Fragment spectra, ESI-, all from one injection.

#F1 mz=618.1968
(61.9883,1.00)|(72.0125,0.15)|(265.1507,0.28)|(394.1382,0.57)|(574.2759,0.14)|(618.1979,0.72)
Tentative formulas, best first: C26H37NO14P- (88% of fragment height). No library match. tR 404 s. Collision energy 30.

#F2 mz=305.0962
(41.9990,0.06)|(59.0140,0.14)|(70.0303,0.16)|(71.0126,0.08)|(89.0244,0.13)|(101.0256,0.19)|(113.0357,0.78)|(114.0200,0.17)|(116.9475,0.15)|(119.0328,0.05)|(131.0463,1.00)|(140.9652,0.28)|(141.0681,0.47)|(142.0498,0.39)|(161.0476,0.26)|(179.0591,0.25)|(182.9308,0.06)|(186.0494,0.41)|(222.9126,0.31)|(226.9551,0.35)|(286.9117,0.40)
Tentative formulas, best first: C15H17N2O3S- (77% of fragment height). The first would be C15H18N2O3S as [M-H]-. Under C15H17N2O3S-: assigned ions: 142.0498 C6H8NO3-, 141.0681 C6H9N2O2-, 131.0463 C4H7N2O3-, 114.0200 C4H4NO3-, 113.0357 C4H5N2O2-, 101.0256 C4H5O3-, 89.0244 C3H5O3-, 71.0126 C3H3O2-, 70.0303 C3H4NO-, 59.0140 C2H3O2-, 41.9990 CNO-. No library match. The spectrum may be mixed. tR 386 s. Collision energy 30.

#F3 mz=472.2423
(61.9894,0.10)|(131.0445,0.01)|(242.1534,0.14) C16H20NO-|(248.9756,0.02)|(265.1552,0.02)|(312.1946,0.08)|(398.2014,0.53) C17H28N5O6- loss of C3H6O2|(410.2119,0.25)|(428.2164,1.00) C18H30N5O7- loss of C2H4O|(428.2539,0.02)|(472.2357,0.03) C20H34N5O8- precursor
Best ion formula, uncertain: C20H34N5O8-. (p = 0.85). tR 406 s. Collision energy 30.

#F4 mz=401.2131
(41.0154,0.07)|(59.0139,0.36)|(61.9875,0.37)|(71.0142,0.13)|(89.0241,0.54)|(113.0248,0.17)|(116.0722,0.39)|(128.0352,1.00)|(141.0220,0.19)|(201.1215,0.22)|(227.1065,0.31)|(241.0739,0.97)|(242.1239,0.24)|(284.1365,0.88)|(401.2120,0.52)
Low-mass fragments fit 128.0352 C5H6NO3-, 116.0722 C5H10NO2-, 113.0248 C5H5O3-, 89.0241 C3H5O3-, 71.0142 C3H3O2-, 59.0139 C2H3O2-. Commonly read as 113.0248 (hexuronic acid or hexose fragment), 89.0241 (lactate), though other structures fit. No confident formula. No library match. tR 405 s. Collision energy 30.

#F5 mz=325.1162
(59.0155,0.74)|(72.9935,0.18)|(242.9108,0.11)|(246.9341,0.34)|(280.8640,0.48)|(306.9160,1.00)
Ion formula C12H21O10-; adduct and structure open. This scan alone may not settle the call. Some main peaks are unassigned, so the spectrum may be mixed. tR 409 s. Collision energy 30.

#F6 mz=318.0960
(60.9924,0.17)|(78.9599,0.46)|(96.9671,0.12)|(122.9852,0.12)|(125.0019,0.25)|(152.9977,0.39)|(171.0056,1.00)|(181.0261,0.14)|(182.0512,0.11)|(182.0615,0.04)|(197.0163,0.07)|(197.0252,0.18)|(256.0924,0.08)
Tentative formulas, best first: C9H21NO9P- (85% of fragment height). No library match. tR 377 s. Collision energy 30.

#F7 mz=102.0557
(41.9995,1.00) CNO- loss of C3H8O|(61.9896,0.61)
Best ion formula, uncertain: C4H8NO2-. Possibly formed in the source. (p = 0.67). tR 380 s. Collision energy 30.

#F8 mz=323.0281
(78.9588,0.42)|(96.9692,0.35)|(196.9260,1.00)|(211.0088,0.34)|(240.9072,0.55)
Ion C9H12N2O9P-, likely [M-H]- of C9H13N2O9P; structure open. Some main peaks are unassigned, so the spectrum may be mixed. The spectrum may be mixed. tR 402 s. Collision energy 30.

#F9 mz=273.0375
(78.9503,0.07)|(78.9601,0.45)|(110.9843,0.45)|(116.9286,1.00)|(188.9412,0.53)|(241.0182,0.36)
Ion formula C7H14O9P-; adduct and structure open. This scan alone may not settle the call. Some main peaks are unassigned, so the spectrum may be mixed. tR 390 s. Collision energy 30.

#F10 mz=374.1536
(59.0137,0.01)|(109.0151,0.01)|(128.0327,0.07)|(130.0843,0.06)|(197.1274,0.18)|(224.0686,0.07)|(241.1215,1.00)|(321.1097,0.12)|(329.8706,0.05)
No confident formula. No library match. tR 398 s. Collision energy 30.

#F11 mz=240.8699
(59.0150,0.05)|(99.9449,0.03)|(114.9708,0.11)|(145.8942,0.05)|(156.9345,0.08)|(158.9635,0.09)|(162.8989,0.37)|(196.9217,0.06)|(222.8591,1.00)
Losses from the precursor: H2O to 222.8591. No confident formula. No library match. tR 397 s. Collision energy 30.

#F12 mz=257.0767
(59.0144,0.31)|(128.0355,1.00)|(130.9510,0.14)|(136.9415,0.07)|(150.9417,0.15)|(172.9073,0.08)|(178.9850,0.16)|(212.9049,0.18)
Possibly a dimer of the ion at 128.0355. Losses from the precursor: C5H7NO3 to 128.0355. Low-mass fragments fit 59.0144 C2H3O2-. Tentative formulas, best first: C10H13N2O6- (42% of fragment height). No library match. tR 387 s. Collision energy 30.

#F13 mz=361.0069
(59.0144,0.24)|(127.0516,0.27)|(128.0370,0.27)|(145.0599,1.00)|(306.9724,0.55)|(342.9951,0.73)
Losses from the precursor: H2O to 342.9951, 3 H2O to 306.9724. Low-mass fragments fit 59.0144 C2H3O2-. No confident formula. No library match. tR 383 s. Collision energy 30.

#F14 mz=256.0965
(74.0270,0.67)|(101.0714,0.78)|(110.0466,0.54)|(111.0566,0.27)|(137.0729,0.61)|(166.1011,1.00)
Ion formula C8H19NO6P-; adduct and structure open. This scan alone may not settle the call. tR 386 s. Collision energy 30.

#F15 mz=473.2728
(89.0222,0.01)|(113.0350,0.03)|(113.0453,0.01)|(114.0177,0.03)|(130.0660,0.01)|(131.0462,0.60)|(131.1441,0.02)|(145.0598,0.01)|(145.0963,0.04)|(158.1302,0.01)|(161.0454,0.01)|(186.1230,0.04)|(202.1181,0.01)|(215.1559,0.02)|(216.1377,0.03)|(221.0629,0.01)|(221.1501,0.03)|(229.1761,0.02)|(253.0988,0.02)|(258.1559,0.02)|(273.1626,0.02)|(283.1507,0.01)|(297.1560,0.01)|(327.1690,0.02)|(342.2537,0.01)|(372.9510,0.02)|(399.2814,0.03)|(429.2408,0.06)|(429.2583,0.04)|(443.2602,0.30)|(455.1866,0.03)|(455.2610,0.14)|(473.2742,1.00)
Losses from the precursor: H2O to 455.2610, CH2O to 443.2602. No confident formula. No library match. tR 384 s. Collision energy 30.

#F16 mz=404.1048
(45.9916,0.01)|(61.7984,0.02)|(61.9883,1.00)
Best ion formula, uncertain: C12H22NO14-. (p = 0.51). tR 381 s. Collision energy 30.

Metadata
Instrument: ABI Sciex 6600 TripleTOF
Preparation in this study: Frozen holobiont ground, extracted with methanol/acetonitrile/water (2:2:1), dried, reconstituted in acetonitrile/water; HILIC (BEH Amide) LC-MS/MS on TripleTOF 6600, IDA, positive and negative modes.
Method: HILIC, negative mode
Run type: pooled QC
Sample metadata: sample source: holobiont; chromatography: HILIC; ACQUITY UPLC BEH Amide (100 x 2.1mm,1.7um); material: Holobiont
Study: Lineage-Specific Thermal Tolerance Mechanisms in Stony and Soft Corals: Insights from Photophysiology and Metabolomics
